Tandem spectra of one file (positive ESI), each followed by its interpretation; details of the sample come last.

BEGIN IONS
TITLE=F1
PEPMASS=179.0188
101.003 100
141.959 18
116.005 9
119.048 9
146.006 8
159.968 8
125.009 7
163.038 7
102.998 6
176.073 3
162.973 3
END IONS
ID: The ion is C4H12NaO2S2+. This scan alone may not settle the call. It comes off at 412 s.
Peak assignments: 101.003 C2H6NaOS+ loss of C2H6OS; 125.009 C3H9OS2+ loss of CH3NaO

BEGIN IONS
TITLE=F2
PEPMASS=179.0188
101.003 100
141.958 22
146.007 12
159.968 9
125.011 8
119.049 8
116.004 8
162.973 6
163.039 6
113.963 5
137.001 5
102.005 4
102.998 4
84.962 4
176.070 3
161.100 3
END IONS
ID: The ion is C4H12NaO2S2+. This scan alone may not settle the call. It comes off at 412 s.
Peak assignments: 101.003 C2H6NaOS+ loss of C2H6OS

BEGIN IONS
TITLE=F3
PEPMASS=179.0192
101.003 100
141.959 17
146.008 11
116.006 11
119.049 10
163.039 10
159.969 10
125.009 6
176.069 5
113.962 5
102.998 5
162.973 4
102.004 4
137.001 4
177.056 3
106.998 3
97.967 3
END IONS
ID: The ion is C4H12NaO2S2+. This scan alone may not settle the call. It comes off at 414 s.
Peak assignments: 101.003 C2H6NaOS+ loss of C2H6OS; 125.009 C3H9OS2+ loss of CH3NaO

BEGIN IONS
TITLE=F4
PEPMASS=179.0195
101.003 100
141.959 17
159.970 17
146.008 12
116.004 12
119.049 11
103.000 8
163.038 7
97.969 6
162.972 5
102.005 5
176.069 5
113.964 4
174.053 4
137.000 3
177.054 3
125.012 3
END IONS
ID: Best ion formula, uncertain: C4H12NaO2S2+. This scan alone may not settle the call. It comes off at 415 s.
Peak assignments: 101.003 C2H6NaOS+ loss of C2H6OS

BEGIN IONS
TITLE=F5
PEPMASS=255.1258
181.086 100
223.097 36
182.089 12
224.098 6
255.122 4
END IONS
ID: Ion C13H19O5+, likely [M+H]+ of C13H18O5; structure open. This scan alone may not settle the call. It comes off at 416 s.
Peak assignments: 181.086 C10H13O3+ loss of C3H6O2; 223.097 C12H15O4+ loss of CH4O; 255.122 C13H19O5+ precursor

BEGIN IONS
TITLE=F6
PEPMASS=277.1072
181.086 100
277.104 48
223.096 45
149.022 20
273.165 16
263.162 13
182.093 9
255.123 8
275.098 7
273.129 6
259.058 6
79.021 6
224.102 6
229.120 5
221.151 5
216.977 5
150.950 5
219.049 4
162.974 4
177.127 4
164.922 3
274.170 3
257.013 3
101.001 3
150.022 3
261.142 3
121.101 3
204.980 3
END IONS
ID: Ion C13H18NaO5+, likely [M+Na]+ of C13H18O5; structure open. This ion alone may not settle the call. It comes off at 416 s.
Peak assignments: 149.022 C6H6NaO3+; 181.086 C10H13O3+ loss of C3H5NaO2; 223.096 C12H15O4+ loss of CH3NaO

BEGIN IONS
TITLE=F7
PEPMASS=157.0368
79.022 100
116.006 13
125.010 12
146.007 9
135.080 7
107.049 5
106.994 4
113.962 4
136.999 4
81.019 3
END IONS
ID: The ion is C4H13O2S2+. This scan alone may not settle the call. It comes off at 416 s.
Peak assignments: 79.022 C2H7OS+ loss of C2H6OS

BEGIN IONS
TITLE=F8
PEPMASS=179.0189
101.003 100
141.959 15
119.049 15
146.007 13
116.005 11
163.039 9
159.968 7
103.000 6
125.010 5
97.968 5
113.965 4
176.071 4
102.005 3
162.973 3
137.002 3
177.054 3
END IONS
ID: The ion is C4H12NaO2S2+. This scan alone may not settle the call. It comes off at 417 s.
Peak assignments: 101.003 C2H6NaOS+ loss of C2H6OS

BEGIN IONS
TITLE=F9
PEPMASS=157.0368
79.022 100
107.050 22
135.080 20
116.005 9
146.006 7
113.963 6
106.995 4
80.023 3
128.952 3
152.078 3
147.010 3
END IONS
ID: The ion is C4H13O2S2+. This scan alone may not settle the call. It comes off at 418 s.
Peak assignments: 79.022 C2H7OS+ loss of C2H6OS

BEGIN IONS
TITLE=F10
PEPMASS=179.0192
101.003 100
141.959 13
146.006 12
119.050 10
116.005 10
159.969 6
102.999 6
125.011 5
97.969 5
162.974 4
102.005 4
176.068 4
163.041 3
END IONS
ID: The ion is C4H12NaO2S2+. This scan alone may not settle the call. It comes off at 418 s.
Peak assignments: 101.003 C2H6NaOS+ loss of C2H6OS

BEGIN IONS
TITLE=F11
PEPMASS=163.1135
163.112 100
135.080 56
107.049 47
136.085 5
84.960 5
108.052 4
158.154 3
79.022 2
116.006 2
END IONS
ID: Ion C11H15O+, likely [M+H]+ of C11H14O; structure open. This scan alone may not settle the call. It comes off at 419 s.
Peak assignments: 107.049 C7H7O+ loss of C4H8; 135.080 C9H11O+ loss of C2H4; 163.112 C11H15O+ precursor

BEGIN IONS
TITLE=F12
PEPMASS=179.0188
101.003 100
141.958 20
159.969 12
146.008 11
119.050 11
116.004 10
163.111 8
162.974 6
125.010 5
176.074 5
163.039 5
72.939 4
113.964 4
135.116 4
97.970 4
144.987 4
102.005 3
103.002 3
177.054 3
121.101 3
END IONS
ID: The ion is C4H12NaO2S2+. This scan alone may not settle the call. It comes off at 419 s.
Peak assignments: 101.003 C2H6NaOS+ loss of C2H6OS; 125.010 C3H9OS2+ loss of CH3NaO

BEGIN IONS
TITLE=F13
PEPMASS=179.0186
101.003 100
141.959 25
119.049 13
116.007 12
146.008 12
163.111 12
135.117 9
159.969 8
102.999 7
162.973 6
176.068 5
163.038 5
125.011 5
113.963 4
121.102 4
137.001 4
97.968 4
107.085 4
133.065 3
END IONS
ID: The ion is C4H12NaO2S2+. This scan alone may not settle the call. It comes off at 420 s.
Peak assignments: 101.003 C2H6NaOS+ loss of C2H6OS

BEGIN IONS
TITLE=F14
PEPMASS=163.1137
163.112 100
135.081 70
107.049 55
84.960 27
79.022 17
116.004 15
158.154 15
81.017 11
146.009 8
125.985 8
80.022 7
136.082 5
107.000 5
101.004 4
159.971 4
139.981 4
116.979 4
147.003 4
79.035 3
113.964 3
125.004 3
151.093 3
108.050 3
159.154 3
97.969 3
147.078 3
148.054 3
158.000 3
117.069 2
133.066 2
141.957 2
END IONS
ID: Ion C11H15O+, likely [M+H]+ of C11H14O; structure open. This scan alone may not settle the call. It comes off at 421 s.
Peak assignments: 107.049 C7H7O+ loss of C4H8; 135.081 C9H11O+ loss of C2H4; 163.112 C11H15O+ precursor

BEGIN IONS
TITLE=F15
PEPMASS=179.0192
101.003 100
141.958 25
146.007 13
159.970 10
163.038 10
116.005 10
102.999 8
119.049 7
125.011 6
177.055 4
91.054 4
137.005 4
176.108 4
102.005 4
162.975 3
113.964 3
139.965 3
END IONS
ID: Best ion formula, uncertain: C4H12NaO2S2+. This scan alone may not settle the call. It comes off at 423 s.
Peak assignments: 101.003 C2H6NaOS+ loss of C2H6OS

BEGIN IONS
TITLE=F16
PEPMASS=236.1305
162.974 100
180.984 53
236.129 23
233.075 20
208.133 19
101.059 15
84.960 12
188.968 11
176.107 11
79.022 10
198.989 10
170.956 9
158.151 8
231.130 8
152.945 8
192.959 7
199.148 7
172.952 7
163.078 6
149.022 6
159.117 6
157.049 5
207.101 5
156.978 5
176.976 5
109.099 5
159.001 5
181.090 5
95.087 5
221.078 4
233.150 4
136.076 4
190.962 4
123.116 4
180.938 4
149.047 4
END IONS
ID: The ion is C13H18NO3+. This scan alone may not settle the call. Much of the strong signal is not assigned to this ion. It comes off at 424 s.

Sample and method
Instrument: Maxis II HD Bruker q-TOF
Study design: A spectral library dataset of NIH natural products plate 15 acquired with different MS/MS precursor filtering (isolation) windows from 0.5 to 10 Da. The design tests how window width affects acquisition; blanks are included.
Material: NIH natural products library plate 15
Method: filtering window 10 Da
Title: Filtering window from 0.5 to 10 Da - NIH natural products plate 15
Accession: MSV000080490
